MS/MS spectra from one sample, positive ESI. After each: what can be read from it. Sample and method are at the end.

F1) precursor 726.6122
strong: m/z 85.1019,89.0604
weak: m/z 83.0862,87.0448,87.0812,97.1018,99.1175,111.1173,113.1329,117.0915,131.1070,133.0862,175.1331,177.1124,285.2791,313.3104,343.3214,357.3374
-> Small ions: 131.1070 C7H15O2+, 117.0915 C6H13O2+, 111.1173 C8H15+, 97.1018 C7H13+, 89.0604 C4H9O2+, 87.0448 C4H7O2+, 85.1019 C6H13+, 83.0862 C6H11+. Commonly read as 89.0604 (polyethylene glycol unit), though other structures fit. No confident formula. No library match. RT 11.3 min.

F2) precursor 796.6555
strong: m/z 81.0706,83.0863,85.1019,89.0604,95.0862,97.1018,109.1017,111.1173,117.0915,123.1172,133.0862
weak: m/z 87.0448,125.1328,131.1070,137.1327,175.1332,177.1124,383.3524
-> Ion formula probably C43H90NO11+. This ion alone may not settle the call. Confidence 0.55. RT 11.3 min.
Peak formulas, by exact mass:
81.0706 C6H9+
83.0863 C6H11+
85.1019 C6H13+
87.0448 C4H7O2+
95.0862 C7H11+
97.1018 C7H13+
109.1017 C8H13+
111.1173 C8H15+
117.0915 C6H13O2+
123.1172 C9H15+
125.1328 C9H17+
131.1070 C7H15O2+
137.1327 C10H17+
175.1332 C9H19O3+
383.3524 C24H47O3+

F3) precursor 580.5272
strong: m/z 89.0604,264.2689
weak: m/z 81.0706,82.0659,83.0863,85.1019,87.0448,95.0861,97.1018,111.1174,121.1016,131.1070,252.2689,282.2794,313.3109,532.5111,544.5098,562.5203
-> Small ions: 131.1070 C7H15O2+, 97.1018 C7H13+, 89.0604 C4H9O2+, 85.1019 C6H13+. Commonly read as 89.0604 (polyethylene glycol unit), though other structures fit. No confident formula. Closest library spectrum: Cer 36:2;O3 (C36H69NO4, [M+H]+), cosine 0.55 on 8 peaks; too weak to name it. RT 11.3 min.

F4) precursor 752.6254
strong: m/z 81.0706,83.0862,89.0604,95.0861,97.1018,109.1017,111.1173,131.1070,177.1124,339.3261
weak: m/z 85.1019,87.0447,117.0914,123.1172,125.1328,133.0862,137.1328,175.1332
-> Small ions: 137.1328 C10H17+, 133.0862 C6H13O3+, 131.1070 C7H15O2+, 125.1328 C9H17+, 123.1172 C9H15+, 117.0914 C6H13O2+, 111.1173 C8H15+, 109.1017 C8H13+, 97.1018 C7H13+, 95.0861 C7H11+, 89.0604 C4H9O2+, 87.0447 C4H7O2+, 85.1019 C6H13+, 83.0862 C6H11+, 81.0706 C6H9+. Commonly read as 89.0604 (polyethylene glycol unit), though other structures fit. Formula candidates: C41H86NO10+ (score 0.28, explains 100%). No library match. RT 11.3 min.

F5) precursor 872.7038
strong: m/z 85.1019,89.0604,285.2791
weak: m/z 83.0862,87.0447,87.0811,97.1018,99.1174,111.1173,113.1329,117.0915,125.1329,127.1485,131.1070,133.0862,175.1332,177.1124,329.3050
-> C46H98NO13+; most likely C46H94O13 as [M+NH4]+. No structure assigned. Class: Organooxygen compounds. Confidence 0.78. RT 11.3 min.
Chance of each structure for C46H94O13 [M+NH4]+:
CCCCCCCCCCCCCCCCOCCOCCOCCOCCOCCOCCOCCOCCOCCOCCOCCOCCOCCCCCC: 0.08
CCCCCCCCCCCCCCCCOCC(C)OCC(C)OCC(C)OCC(C)OCC(C)OCC(C)OCCOCCOCCOCCOCCOCCO (in silico): 0.04
none of these: 0.88
Peak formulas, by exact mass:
83.0862 C6H11+
85.1019 C6H13+
87.0447 C4H7O2+
97.1018 C7H13+
99.1174 C7H15+
111.1173 C8H15+
117.0915 C6H13O2+
131.1070 C7H15O2+
175.1332 C9H19O3+
285.2791 C18H37O2+

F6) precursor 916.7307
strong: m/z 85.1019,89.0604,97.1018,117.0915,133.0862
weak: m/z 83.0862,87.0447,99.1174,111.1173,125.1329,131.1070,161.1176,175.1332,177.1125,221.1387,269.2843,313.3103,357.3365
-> Small ions: 161.1176 C8H17O3+, 133.0862 C6H13O3+, 131.1070 C7H15O2+, 125.1329 C9H17+, 117.0915 C6H13O2+, 111.1173 C8H15+, 99.1174 C7H15+, 97.1018 C7H13+, 89.0604 C4H9O2+, 87.0447 C4H7O2+, 85.1019 C6H13+, 83.0862 C6H11+. Commonly read as 133.0862 (polyethylene glycol unit), 89.0604 (polyethylene glycol unit), though other structures fit. No confident formula. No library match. RT 11.4 min.

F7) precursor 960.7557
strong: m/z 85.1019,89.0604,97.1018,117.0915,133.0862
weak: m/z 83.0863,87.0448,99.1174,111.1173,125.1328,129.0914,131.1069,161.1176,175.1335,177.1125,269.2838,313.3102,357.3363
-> Ion formula probably C50H106NO15+. Confidence 0.56. RT 11.4 min.
Peak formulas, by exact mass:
83.0863 C6H11+
85.1019 C6H13+
87.0448 C4H7O2+
89.0604 C4H9O2+
97.1018 C7H13+
99.1174 C7H15+
111.1173 C8H15+
117.0915 C6H13O2+
125.1328 C9H17+
129.0914 C7H13O2+
131.1069 C7H15O2+
133.0862 C6H13O3+
161.1176 C8H17O3+
175.1335 C9H19O3+
177.1125 C8H17O4+
269.2838 C18H37O+
313.3102 C20H41O2+
357.3363 C22H45O3+

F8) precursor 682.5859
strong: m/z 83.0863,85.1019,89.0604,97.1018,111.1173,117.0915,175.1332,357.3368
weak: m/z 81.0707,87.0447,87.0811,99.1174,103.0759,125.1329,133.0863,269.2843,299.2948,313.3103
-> Ion formula probably C37H80NO9+. Confidence 0.56. RT 11.4 min.
Peak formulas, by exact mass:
81.0707 C6H9+
83.0863 C6H11+
85.1019 C6H13+
87.0447 C4H7O2+
87.0811 C5H11O+
97.1018 C7H13+
99.1174 C7H15+
103.0759 C5H11O2+
111.1173 C8H15+
117.0915 C6H13O2+
125.1329 C9H17+
175.1332 C9H19O3+
269.2843 C18H37O+
299.2948 C19H39O2+
313.3103 C20H41O2+
357.3368 C22H45O3+

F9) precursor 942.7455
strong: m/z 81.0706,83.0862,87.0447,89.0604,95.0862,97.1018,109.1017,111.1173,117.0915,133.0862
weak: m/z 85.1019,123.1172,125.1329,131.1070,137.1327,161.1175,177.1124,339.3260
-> Small ions: 137.1327 C10H17+, 133.0862 C6H13O3+, 131.1070 C7H15O2+, 125.1329 C9H17+, 123.1172 C9H15+, 117.0915 C6H13O2+, 111.1173 C8H15+, 109.1017 C8H13+, 97.1018 C7H13+, 95.0862 C7H11+, 89.0604 C4H9O2+, 87.0447 C4H7O2+, 85.1019 C6H13+, 83.0862 C6H11+, 81.0706 C6H9+. Commonly read as 133.0862 (polyethylene glycol unit), 89.0604 (polyethylene glycol unit), though other structures fit. No confident formula. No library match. RT 11.4 min.

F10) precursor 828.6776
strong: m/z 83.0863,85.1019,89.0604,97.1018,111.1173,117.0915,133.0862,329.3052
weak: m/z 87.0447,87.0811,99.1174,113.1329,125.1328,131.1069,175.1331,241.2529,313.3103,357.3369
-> C44H94NO12+; most likely C44H90O12 as [M+NH4]+. No structure assigned. Confidence 0.71. RT 11.4 min.
Peak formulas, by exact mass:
83.0863 C6H11+
85.1019 C6H13+
87.0447 C4H7O2+
87.0811 C5H11O+
97.1018 C7H13+
99.1174 C7H15+
111.1173 C8H15+
113.1329 C8H17+
117.0915 C6H13O2+
125.1328 C9H17+
131.1069 C7H15O2+
175.1331 C9H19O3+
241.2529 C16H33O+
313.3103 C20H41O2+
329.3052 C20H41O3+
357.3369 C22H45O3+

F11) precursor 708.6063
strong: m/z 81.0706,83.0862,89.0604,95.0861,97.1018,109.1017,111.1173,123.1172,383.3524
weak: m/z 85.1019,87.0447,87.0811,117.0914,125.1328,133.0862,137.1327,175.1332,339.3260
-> Small ions: 137.1327 C10H17+, 125.1328 C9H17+, 123.1172 C9H15+, 117.0914 C6H13O2+, 111.1173 C8H15+, 109.1017 C8H13+, 97.1018 C7H13+, 95.0861 C7H11+, 89.0604 C4H9O2+, 87.0811 C5H11O+, 87.0447 C4H7O2+, 85.1019 C6H13+, 83.0862 C6H11+, 81.0706 C6H9+. Commonly read as 89.0604 (polyethylene glycol unit), though other structures fit. No confident formula. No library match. RT 11.4 min.

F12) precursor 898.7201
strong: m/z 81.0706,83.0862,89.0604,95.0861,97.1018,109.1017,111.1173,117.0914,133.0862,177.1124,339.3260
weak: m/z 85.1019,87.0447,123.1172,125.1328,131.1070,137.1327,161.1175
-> Small ions: 137.1327 C10H17+, 133.0862 C6H13O3+, 131.1070 C7H15O2+, 125.1328 C9H17+, 123.1172 C9H15+, 117.0914 C6H13O2+, 111.1173 C8H15+, 109.1017 C8H13+, 97.1018 C7H13+, 95.0861 C7H11+, 89.0604 C4H9O2+, 87.0447 C4H7O2+, 85.1019 C6H13+, 83.0862 C6H11+, 81.0706 C6H9+. Commonly read as 133.0862 (polyethylene glycol unit), 89.0604 (polyethylene glycol unit), though other structures fit. No confident formula. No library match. RT 11.4 min.

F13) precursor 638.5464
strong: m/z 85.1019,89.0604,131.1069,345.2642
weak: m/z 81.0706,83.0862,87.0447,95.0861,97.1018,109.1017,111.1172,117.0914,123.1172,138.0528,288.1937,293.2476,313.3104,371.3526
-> Small ions: 131.1069 C7H15O2+, 123.1172 C9H15+, 117.0914 C6H13O2+, 111.1172 C8H15+, 109.1017 C8H13+, 97.1018 C7H13+, 95.0861 C7H11+, 89.0604 C4H9O2+, 87.0447 C4H7O2+, 85.1019 C6H13+, 83.0862 C6H11+, 81.0706 C6H9+. Commonly read as 89.0604 (polyethylene glycol unit), though other structures fit. Formula candidates: C37H72N3O5+ (score 0.10, explains 100%). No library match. RT 11.5 min.

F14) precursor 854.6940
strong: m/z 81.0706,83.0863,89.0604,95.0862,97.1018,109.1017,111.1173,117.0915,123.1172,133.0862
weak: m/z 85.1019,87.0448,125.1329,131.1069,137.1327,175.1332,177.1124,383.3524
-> Ion formula probably C46H96NO12+. This ion alone may not settle the call. Confidence 0.73. RT 11.5 min.
Peak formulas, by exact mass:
81.0706 C6H9+
83.0863 C6H11+
85.1019 C6H13+
87.0448 C4H7O2+
95.0862 C7H11+
97.1018 C7H13+
109.1017 C8H13+
111.1173 C8H15+
117.0915 C6H13O2+
123.1172 C9H15+
125.1329 C9H17+
131.1069 C7H15O2+
137.1327 C10H17+
175.1332 C9H19O3+
383.3524 C24H47O3+

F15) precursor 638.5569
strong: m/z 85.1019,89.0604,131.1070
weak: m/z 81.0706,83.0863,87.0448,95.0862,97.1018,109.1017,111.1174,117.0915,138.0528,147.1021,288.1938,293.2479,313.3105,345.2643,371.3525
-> C35H76NO8+; most likely C35H72O8 as [M+NH4]+. No structure assigned. Class: Organooxygen compounds. A better scan would help confirm this. Confidence 0.82. RT 11.5 min.
Peak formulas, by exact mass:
81.0706 C6H9+
83.0863 C6H11+
85.1019 C6H13+
87.0448 C4H7O2+
95.0862 C7H11+
97.1018 C7H13+
109.1017 C8H13+
111.1174 C8H15+
117.0915 C6H13O2+
131.1070 C7H15O2+
147.1021 C7H15O3+
293.2479 C19H33O2+
313.3105 C20H41O2+
345.2643 C19H37O5+

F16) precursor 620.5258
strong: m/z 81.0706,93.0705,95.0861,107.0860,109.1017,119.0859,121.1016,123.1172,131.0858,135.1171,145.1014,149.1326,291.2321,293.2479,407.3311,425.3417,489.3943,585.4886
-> Ion formula probably C38H70NO5+. RT 11.5 min.
Peak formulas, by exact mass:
81.0706 C6H9+
93.0705 C7H9+
95.0861 C7H11+
107.0860 C8H11+
109.1017 C8H13+
119.0859 C9H11+
121.1016 C9H13+
123.1172 C9H15+
131.0858 C10H11+
135.1171 C10H15+
145.1014 C11H13+
149.1326 C11H17+
291.2321 C19H31O2+
293.2479 C19H33O2+
489.3943 C31H53O4+
585.4886 C38H65O4+

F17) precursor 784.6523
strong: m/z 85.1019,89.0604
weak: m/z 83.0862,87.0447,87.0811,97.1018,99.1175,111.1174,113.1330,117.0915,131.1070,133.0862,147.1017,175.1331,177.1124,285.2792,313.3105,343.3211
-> Ion formula probably C42H90NO11+. Confidence 0.60. RT 11.5 min.
Peak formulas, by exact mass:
83.0862 C6H11+
85.1019 C6H13+
87.0447 C4H7O2+
97.1018 C7H13+
111.1174 C8H15+
117.0915 C6H13O2+
131.1070 C7H15O2+
285.2792 C18H37O2+
313.3105 C20H41O2+
343.3211 C21H43O3+

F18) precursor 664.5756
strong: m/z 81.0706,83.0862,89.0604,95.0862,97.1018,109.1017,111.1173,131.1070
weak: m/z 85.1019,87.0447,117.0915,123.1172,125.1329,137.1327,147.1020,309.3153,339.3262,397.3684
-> Small ions: 147.1020 C7H15O3+, 137.1327 C10H17+, 131.1070 C7H15O2+, 125.1329 C9H17+, 123.1172 C9H15+, 117.0915 C6H13O2+, 111.1173 C8H15+, 109.1017 C8H13+, 97.1018 C7H13+, 95.0862 C7H11+, 89.0604 C4H9O2+, 87.0447 C4H7O2+, 85.1019 C6H13+, 83.0862 C6H11+, 81.0706 C6H9+. Commonly read as 89.0604 (polyethylene glycol unit), though other structures fit. No confident formula. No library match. RT 11.5 min.

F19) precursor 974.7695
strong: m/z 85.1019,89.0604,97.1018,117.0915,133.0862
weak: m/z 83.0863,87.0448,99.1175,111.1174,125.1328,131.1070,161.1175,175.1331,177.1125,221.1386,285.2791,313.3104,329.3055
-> Small ions: 133.0862 C6H13O3+, 131.1070 C7H15O2+, 125.1328 C9H17+, 117.0915 C6H13O2+, 111.1174 C8H15+, 99.1175 C7H15+, 97.1018 C7H13+, 89.0604 C4H9O2+, 87.0448 C4H7O2+, 85.1019 C6H13+, 83.0863 C6H11+. Commonly read as 133.0862 (polyethylene glycol unit), 89.0604 (polyethylene glycol unit), though other structures fit. No confident formula. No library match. RT 11.5 min.

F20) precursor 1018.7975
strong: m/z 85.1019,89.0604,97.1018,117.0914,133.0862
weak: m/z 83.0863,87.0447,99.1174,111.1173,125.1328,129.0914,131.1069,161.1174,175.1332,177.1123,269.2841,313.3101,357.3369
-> C53H112NO16+; most likely C53H108O16 as [M+NH4]+. No structure assigned. Confidence 0.73. RT 11.5 min.
Peak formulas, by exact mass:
83.0863 C6H11+
85.1019 C6H13+
87.0447 C4H7O2+
89.0604 C4H9O2+
97.1018 C7H13+
99.1174 C7H15+
111.1173 C8H15+
117.0914 C6H13O2+
125.1328 C9H17+
131.1069 C7H15O2+
133.0862 C6H13O3+
161.1174 C8H17O3+
177.1123 C8H17O4+
313.3101 C20H41O2+
357.3369 C22H45O3+

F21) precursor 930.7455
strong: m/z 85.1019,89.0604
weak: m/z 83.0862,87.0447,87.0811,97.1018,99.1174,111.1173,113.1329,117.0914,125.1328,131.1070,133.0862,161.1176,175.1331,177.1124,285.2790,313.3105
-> Ion formula probably C49H104NO14+. Confidence 0.81. RT 11.6 min.
Peak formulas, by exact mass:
83.0862 C6H11+
85.1019 C6H13+
87.0447 C4H7O2+
97.1018 C7H13+
99.1174 C7H15+
111.1173 C8H15+
117.0914 C6H13O2+
131.1070 C7H15O2+
175.1331 C9H19O3+
285.2790 C18H37O2+
313.3105 C20H41O2+

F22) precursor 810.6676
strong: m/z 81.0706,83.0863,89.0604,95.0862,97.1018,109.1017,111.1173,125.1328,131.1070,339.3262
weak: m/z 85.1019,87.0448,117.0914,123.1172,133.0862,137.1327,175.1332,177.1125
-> Small ions: 137.1327 C10H17+, 131.1070 C7H15O2+, 125.1328 C9H17+, 123.1172 C9H15+, 117.0914 C6H13O2+, 111.1173 C8H15+, 109.1017 C8H13+, 97.1018 C7H13+, 95.0862 C7H11+, 89.0604 C4H9O2+, 87.0448 C4H7O2+, 85.1019 C6H13+, 83.0863 C6H11+, 81.0706 C6H9+. Commonly read as 89.0604 (polyethylene glycol unit), though other structures fit. No confident formula. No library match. RT 11.6 min.

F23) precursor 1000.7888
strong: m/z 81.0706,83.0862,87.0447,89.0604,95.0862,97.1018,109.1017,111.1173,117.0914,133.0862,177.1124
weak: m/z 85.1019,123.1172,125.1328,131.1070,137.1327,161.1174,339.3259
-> Ion formula probably C53H110NO15+. This ion alone may not settle the call. Confidence 0.79. RT 11.6 min.
Peak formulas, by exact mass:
81.0706 C6H9+
83.0862 C6H11+
85.1019 C6H13+
87.0447 C4H7O2+
95.0862 C7H11+
97.1018 C7H13+
109.1017 C8H13+
111.1173 C8H15+
117.0914 C6H13O2+
123.1172 C9H15+
125.1328 C9H17+
131.1070 C7H15O2+
137.1327 C10H17+
161.1174 C8H17O3+
339.3259 C22H43O2+

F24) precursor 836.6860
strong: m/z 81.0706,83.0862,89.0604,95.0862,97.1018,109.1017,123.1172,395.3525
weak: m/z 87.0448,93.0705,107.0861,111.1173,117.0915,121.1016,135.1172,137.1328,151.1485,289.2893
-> Small ions: 151.1485 C11H19+, 137.1328 C10H17+, 135.1172 C10H15+, 123.1172 C9H15+, 121.1016 C9H13+, 117.0915 C6H13O2+, 111.1173 C8H15+, 109.1017 C8H13+, 107.0861 C8H11+, 97.1018 C7H13+, 95.0862 C7H11+, 93.0705 C7H9+, 89.0604 C4H9O2+, 87.0448 C4H7O2+, 83.0862 C6H11+, 81.0706 C6H9+. Commonly read as 89.0604 (polyethylene glycol unit), though other structures fit. No confident formula. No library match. RT 11.6 min.

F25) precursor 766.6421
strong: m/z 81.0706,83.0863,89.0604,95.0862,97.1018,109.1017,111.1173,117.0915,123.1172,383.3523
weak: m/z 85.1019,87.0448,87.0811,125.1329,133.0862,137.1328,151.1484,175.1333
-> Small ions: 151.1484 C11H19+, 137.1328 C10H17+, 133.0862 C6H13O3+, 125.1329 C9H17+, 123.1172 C9H15+, 117.0915 C6H13O2+, 111.1173 C8H15+, 109.1017 C8H13+, 97.1018 C7H13+, 95.0862 C7H11+, 89.0604 C4H9O2+, 87.0811 C5H11O+, 87.0448 C4H7O2+, 85.1019 C6H13+, 83.0863 C6H11+, 81.0706 C6H9+. Commonly read as 133.0862 (polyethylene glycol unit), 89.0604 (polyethylene glycol unit), though other structures fit. No confident formula. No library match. RT 11.6 min.

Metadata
Organism: Mus musculus
MS platform: Q Exactive
Preparation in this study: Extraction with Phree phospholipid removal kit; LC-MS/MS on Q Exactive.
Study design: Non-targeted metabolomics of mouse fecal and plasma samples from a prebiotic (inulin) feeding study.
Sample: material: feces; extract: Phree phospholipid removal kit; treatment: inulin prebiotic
Dataset: Plasma and Fecal Samples
Accession: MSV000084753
